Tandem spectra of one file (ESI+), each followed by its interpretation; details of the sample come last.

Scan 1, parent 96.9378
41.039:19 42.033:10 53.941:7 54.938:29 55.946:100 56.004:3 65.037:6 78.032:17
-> Likely inorganic or metal-containing ion. This scan alone may not settle the call.

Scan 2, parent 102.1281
41.039:7[C3H5+ (C3H11N lost)] 44.050:15[C2H6N+ (C4H10 lost)] 46.065:37[C2H8N+ (C4H8 lost)] 51.940:3 56.932:1 57.069:7[C4H9+ (C2H7N lost)] 57.934:3 58.065:100[C3H8N+ (C3H8 lost)] 67.934:3 69.942:2 71.929:1 72.081:16[C4H10N+ (C2H6 lost)] 72.937:7 73.937:4 73.955:2 74.058:1 74.096:49[C4H12N+ (C2H4 lost)] 74.940:2 83.931:2 102.127:25[C6H16N+ precursor]
-> Likely Triethylamine, CCN(CC)CC (C6H15N, [M+H]+). Likely class: Organonitrogen compounds.
Possible structures for C6H15N [M+H]+ (probability): Triethylamine, CCN(CC)CC, p=80% | something else, p=20%

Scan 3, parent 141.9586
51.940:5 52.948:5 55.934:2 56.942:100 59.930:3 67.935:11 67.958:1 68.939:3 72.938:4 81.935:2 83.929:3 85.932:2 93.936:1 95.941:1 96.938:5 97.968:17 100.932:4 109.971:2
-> Likely inorganic or metal-containing ion.

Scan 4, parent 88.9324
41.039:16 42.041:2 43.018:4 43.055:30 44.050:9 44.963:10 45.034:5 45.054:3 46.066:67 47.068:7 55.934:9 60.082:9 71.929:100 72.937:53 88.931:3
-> Likely iron adduct ion: FeHO2+.

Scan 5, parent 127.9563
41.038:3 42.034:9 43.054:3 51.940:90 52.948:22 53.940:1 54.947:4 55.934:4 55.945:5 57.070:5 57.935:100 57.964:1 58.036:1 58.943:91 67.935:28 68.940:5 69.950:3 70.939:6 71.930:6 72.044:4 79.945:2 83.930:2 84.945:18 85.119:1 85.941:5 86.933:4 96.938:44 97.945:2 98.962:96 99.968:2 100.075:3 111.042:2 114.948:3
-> Likely inorganic or metal-containing ion.

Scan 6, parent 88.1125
41.039:35[C3H5+ (C2H9N lost)] 42.042:1 43.055:48[C3H7+ (C2H7N lost)] 44.050:10[C2H6N+ (C3H8 lost)] 46.065:100[C2H8N+ (C3H6 lost)] 55.935:9 55.957:10 56.057:1 58.065:4 59.930:3 60.081:7[C3H10N+ (C2H4 lost)] 69.935:1 72.936:1 88.112:9[C5H14N+ precursor]
-> Likely formula C5H13N ([M+H]+, ion C5H14N+). Likely class: Organonitrogen compounds.
Possible structures for C5H13N [M+H]+ (probability): N-ethylpropan-1-amine, CCCNCC, p=16% | N,N-dimethylpropan-1-amine, CCCN(C)C, p=8% | N-ethylpropan-2-amine, CCNC(C)C, p=4% | methanidyl-methyl-propan-2-ylazanium, [CH2-][NH+](C)C(C)C, p=3% | something else, p=69%

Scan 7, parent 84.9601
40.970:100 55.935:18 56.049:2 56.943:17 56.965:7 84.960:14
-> Likely inorganic or metal-containing ion.

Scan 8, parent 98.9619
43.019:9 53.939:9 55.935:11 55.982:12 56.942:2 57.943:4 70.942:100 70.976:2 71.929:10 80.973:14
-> Likely inorganic or metal-containing ion.

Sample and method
Source: Homo sapiens
Acquired on: 6545 Q-TOF LC/MS
Dose: 20 uL injection
Project: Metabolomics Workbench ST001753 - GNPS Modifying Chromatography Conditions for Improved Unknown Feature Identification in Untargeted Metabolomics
